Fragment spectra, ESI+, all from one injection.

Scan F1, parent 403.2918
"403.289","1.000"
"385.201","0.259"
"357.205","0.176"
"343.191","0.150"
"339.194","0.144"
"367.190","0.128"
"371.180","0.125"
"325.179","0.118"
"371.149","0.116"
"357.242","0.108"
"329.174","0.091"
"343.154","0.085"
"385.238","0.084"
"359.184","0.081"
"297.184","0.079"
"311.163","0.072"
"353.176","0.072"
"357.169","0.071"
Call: Tentative composition C22H40N2NaO3+. Another ion of the same compound would help confirm this. Elutes at 8.3 min.

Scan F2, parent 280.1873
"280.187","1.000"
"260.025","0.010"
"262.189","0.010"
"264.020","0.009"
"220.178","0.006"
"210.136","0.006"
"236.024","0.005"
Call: The ion is C14H27NNaO3+. Another ion of the same compound would help confirm this. Elutes at 8.1 min.

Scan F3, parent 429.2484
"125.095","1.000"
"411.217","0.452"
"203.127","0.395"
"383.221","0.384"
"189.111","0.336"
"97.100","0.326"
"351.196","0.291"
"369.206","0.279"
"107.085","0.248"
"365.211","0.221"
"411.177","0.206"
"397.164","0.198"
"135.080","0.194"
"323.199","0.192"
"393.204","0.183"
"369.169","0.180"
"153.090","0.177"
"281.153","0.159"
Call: Tentative composition C22H37O8+. This scan alone may not settle the call. Elutes at 8.3 min.

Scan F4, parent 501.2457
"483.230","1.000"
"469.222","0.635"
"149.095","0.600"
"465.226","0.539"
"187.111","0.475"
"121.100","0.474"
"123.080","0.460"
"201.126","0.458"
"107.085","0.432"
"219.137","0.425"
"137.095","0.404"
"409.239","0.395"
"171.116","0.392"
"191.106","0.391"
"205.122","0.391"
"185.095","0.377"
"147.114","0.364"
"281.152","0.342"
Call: Low-mass fragments fit 171.116 C13H15+, 149.095 C10H13O+, 137.095 C9H13O+, 123.080 C8H11O+, 121.100 C9H13+, 107.085 C8H11+. No confident formula. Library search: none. Elutes at 8.4 min.

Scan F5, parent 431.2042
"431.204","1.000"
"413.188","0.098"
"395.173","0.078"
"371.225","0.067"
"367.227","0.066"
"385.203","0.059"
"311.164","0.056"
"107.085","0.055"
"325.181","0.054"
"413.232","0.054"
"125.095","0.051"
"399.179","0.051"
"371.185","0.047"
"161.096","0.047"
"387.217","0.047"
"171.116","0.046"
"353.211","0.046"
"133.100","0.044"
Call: The ion is C24H31O7+. This scan alone may not settle the call. Elutes at 8.2 min.

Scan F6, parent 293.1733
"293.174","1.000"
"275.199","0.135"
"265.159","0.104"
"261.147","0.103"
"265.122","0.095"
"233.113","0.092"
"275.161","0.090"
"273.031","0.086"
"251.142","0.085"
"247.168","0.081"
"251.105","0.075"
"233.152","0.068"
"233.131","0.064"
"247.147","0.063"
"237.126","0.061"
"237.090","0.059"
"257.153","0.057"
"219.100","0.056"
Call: Tentative composition C17H25O4+. Elutes at 8.3 min.

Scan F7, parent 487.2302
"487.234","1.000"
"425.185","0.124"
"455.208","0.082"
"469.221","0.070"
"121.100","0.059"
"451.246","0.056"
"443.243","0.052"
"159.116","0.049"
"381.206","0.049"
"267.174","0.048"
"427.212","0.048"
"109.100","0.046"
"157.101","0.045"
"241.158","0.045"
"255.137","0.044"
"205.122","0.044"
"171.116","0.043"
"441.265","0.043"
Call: Low-mass fragments fit 171.116 C13H15+, 159.116 C12H15+, 157.101 C12H13+, 121.100 C9H13+, 109.100 C8H13+. No confident formula. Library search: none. Elutes at 8.5 min.

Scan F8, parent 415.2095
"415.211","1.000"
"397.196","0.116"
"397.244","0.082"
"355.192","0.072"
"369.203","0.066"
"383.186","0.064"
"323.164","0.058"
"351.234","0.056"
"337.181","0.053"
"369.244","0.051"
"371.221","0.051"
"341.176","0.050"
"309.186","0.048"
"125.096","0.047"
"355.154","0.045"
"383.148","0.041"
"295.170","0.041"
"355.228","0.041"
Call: The ion is C24H31O6+. This scan alone may not settle the call. Elutes at 8.5 min.

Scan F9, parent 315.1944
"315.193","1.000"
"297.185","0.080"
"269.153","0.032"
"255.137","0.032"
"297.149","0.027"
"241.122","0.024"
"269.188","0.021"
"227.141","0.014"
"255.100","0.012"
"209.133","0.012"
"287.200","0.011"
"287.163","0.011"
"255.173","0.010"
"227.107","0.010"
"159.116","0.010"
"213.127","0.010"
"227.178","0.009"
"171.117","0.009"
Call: The ion is C20H27O3+. Confidence 1.00. Elutes at 7.8 min.
Fragment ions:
- m/z 159.116 C12H15+
- m/z 171.117 C13H15+
- m/z 213.127 C15H17O+
- m/z 227.141 C16H19O+ (C4H8O2 lost)
- m/z 227.178 C17H23+ (C3H4O3 lost)
- m/z 241.122 C16H17O2+ (C4H10O lost)
- m/z 255.137 C17H19O2+ (C3H8O lost)
- m/z 255.173 C18H23O+ (C2H4O2 lost)
- m/z 269.153 C18H21O2+ (C2H6O lost)
- m/z 269.188 C19H25O+ (CH2O2 lost)
- m/z 287.163 C18H23O3+ (C2H4 lost)
- m/z 315.193 C20H27O3+ precursor

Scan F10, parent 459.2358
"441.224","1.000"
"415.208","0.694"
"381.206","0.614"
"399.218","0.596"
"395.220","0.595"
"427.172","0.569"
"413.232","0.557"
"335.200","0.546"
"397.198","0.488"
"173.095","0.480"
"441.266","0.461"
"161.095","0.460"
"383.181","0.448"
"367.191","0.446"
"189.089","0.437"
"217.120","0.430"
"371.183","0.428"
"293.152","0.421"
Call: C26H35O7+; most likely C26H34O7 as [M+H]+. No structure assigned. Confidence 0.72. Elutes at 8.4 min.
Fragment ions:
- m/z 161.095 C11H13O+
- m/z 173.095 C12H13O+
- m/z 189.089 C12H13O2+
- m/z 217.120 C14H17O2+
- m/z 293.152 C20H21O2+
- m/z 335.200 C23H27O2+
- m/z 371.183 C22H27O5+ (C4H8O2 lost)
- m/z 395.220 C25H31O4+ (CH2O2 + H2O lost)
- m/z 397.198 C24H29O5+ (C2H6O2 lost)
- m/z 415.208 C24H31O6+ (C2H4O lost)
- m/z 441.224 C26H33O6+ (H2O lost)

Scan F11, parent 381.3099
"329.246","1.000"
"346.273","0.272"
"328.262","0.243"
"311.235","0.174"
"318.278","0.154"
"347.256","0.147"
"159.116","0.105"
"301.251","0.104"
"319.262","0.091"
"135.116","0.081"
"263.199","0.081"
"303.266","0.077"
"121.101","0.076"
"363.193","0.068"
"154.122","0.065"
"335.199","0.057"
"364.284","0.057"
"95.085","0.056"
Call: Tentative composition C22H41N2O3+. This scan alone may not settle the call. Elutes at 8.3 min.

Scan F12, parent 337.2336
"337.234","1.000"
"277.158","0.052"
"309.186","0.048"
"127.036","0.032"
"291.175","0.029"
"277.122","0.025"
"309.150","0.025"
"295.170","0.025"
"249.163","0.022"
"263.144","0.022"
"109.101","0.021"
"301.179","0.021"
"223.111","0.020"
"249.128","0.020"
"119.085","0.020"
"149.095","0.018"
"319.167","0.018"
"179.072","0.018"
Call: Low-mass fragments fit 119.085 C9H11+, 109.101 C8H13+. No confident formula. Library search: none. Elutes at 8.6 min.

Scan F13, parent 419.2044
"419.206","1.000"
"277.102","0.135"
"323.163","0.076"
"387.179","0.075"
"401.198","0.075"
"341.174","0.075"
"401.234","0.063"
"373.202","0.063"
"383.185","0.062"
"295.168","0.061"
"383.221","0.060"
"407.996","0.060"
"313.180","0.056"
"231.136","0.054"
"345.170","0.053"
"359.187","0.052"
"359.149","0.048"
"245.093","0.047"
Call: Tentative composition C23H31O7+. Elutes at 8.2 min.

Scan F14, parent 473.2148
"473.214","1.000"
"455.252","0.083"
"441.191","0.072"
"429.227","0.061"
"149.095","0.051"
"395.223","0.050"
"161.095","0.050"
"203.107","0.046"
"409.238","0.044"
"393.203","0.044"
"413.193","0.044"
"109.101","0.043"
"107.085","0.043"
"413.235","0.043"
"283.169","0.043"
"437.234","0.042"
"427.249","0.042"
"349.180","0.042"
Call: Tentative composition C26H33O8+. This scan alone may not settle the call. Confidence 0.69. Elutes at 8.0 min.
Fragment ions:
- m/z 107.085 C8H11+
- m/z 109.101 C8H13+
- m/z 149.095 C10H13O+
- m/z 161.095 C11H13O+
- m/z 393.203 C25H29O4+ (CH4O4 lost)
- m/z 413.193 C24H29O6+ (C2H4O2 lost)
- m/z 473.214 C26H33O8+ precursor

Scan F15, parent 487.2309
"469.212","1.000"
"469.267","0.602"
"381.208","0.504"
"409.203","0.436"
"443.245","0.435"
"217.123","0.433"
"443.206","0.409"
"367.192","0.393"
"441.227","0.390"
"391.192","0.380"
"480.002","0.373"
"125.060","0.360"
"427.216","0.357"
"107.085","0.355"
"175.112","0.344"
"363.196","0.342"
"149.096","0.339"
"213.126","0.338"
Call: Low-mass fragments fit 149.096 C10H13O+, 107.085 C8H11+. No confident formula. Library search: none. Elutes at 7.8 min.

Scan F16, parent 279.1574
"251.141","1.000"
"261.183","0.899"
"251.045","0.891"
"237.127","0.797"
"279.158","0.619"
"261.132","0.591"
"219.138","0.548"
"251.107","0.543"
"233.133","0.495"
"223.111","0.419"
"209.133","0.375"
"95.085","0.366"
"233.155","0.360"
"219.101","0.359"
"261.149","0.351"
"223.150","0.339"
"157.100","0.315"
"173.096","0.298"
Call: Tentative composition C16H23O4+. This scan alone may not settle the call. Elutes at 8.6 min.

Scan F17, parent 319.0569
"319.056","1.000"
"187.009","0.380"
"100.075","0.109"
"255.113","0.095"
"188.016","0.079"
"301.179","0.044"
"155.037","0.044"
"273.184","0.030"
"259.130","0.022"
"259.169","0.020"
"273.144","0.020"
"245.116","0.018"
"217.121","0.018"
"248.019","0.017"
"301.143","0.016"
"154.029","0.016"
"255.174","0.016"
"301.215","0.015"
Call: C10H20N2NaO2S3+; most likely C10H20N2O2S3 as [M+Na]+. No structure assigned. Confidence 0.76. Elutes at 8.3 min.
Structure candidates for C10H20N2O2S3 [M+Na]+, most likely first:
- CCN(CC)C(=O)SSSC(=O)N(CC)CC (in silico) (20%)
- other (80%)
Fragment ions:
- m/z 100.075 C5H10NO+
- m/z 188.016 C5H11NNaOS2+
- m/z 248.019 C7H15NNaOS3+ (C3H5NO lost)
- m/z 255.113 C10H20N2NaO2S+ (S2 lost)
- m/z 319.056 C10H20N2NaO2S3+ precursor

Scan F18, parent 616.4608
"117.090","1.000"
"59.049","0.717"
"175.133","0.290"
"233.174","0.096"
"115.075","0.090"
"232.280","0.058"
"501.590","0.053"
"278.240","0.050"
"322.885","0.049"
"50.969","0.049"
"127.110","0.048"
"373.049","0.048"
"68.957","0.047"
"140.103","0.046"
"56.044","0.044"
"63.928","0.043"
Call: [M+NH4]+ of C30H62O11, probably PPG (10), CC(O)COC(C)COC(C)COC(C)COC(C)COC(C)COC(C)COC(C)COC(C)COC(C)CO. Likely class: Organooxygen compounds. Confidence 0.79. Elutes at 8.1 min.
Structure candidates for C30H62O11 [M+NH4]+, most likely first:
- PPG (10), CC(O)COC(C)COC(C)COC(C)COC(C)COC(C)COC(C)COC(C)COC(C)COC(C)CO (79%)
- CC(O)COC(C)COC(C)COC(C)COC(C)COCC(C)OCC(C)OCC(C)OCC(C)OCC(C)O (6%)
- other (15%)
Fragment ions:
- m/z 59.049 C3H7O+
- m/z 115.075 C6H11O2+
- m/z 117.090 C6H13O2+
- m/z 175.133 C9H19O3+
- m/z 233.174 C12H25O4+

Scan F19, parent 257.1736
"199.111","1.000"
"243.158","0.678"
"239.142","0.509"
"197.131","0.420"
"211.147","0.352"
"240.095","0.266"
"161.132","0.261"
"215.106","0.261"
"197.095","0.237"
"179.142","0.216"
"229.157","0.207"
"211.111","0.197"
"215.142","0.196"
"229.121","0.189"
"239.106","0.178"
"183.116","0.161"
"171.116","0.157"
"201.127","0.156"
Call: Tentative composition C14H25O4+. Elutes at 8.6 min.

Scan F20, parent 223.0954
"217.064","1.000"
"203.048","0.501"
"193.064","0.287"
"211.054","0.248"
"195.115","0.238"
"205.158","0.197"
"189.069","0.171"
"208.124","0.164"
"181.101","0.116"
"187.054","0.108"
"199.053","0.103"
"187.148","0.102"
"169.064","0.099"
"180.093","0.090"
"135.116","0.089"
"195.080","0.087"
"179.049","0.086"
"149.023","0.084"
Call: The ion is C12H15O4+. This scan alone may not settle the call. Elutes at 7.9 min.

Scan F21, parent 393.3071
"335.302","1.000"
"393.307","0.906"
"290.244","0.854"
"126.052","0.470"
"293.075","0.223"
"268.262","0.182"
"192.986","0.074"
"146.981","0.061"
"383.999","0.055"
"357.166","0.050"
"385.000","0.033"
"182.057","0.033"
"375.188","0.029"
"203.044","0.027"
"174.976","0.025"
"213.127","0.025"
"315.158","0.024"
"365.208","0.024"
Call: [M+Na]+ of C21H42N2O3; probably Myristamidopropyl betaine, CCCCCCCCCCCCCC(=O)NCCC[N+](C)(C)CC(=O)[O-] or a near isomer. Likely class: Carboxylic acids and derivatives. Confidence 0.71. Elutes at 8.5 min.
Structure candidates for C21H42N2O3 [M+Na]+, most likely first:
- Myristamidopropyl betaine, CCCCCCCCCCCCCC(=O)NCCC[N+](C)(C)CC(=O)[O-] (71%)
- other (29%)
Fragment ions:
- m/z 126.052 C4H9NNaO2+
- m/z 268.262 C17H34NO+
- m/z 290.244 C17H33NNaO+
- m/z 335.302 C19H40N2NaO+ (C2H2O2 lost)
- m/z 393.307 C21H42N2NaO3+ precursor

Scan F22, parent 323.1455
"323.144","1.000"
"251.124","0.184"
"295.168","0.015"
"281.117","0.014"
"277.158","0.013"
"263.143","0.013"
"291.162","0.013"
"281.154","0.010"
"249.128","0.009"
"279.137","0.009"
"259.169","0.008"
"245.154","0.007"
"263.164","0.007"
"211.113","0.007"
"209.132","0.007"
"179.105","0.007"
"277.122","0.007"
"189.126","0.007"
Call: Tentative composition C15H24NaO6+. Confidence 0.74. Elutes at 8.3 min.
Fragment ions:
- m/z 251.124 C12H20NaO4+ (C3H4O2 lost)
- m/z 323.144 C15H24NaO6+ precursor

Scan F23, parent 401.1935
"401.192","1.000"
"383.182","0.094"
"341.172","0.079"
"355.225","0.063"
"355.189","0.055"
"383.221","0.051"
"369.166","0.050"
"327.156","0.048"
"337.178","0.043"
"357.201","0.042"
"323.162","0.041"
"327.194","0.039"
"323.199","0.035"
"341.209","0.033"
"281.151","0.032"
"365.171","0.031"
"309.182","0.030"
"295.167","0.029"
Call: Likely metal adduct ion. Confidence 0.54. Elutes at 8.2 min.

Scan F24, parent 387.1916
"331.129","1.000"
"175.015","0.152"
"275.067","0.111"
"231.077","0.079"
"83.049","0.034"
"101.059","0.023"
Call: Mass differences fit C4H8 to 331.129. Tentative formulas, best first: C19H32O6P+, score 0.55; C24H28NaO3+, score 0.09. Assuming C19H32O6P+: fragments: 331.129 C15H24O6P+, 275.067 C11H16O6P+, 231.077 C10H16O4P+, 175.015 C6H8O4P+. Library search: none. Elutes at 8.5 min.

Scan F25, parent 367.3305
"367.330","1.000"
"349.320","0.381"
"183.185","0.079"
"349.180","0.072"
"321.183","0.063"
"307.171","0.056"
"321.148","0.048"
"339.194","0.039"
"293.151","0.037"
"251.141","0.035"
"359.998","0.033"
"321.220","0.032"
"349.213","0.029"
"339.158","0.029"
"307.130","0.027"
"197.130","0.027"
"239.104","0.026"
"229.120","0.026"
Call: Tentative composition C22H43N2O2+. Confidence 0.87. Elutes at 8.5 min.
Fragment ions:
- m/z 183.185 C11H23N2+
- m/z 349.320 C22H41N2O+ (H2O lost)
- m/z 367.330 C22H43N2O2+ precursor

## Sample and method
Source given for the study: environmental samples
Acquired on: Q Exactive
Sample: setting: California Current Ecosystem, deep water (>500 m); material: deep seawater dissolved organic matter
Study: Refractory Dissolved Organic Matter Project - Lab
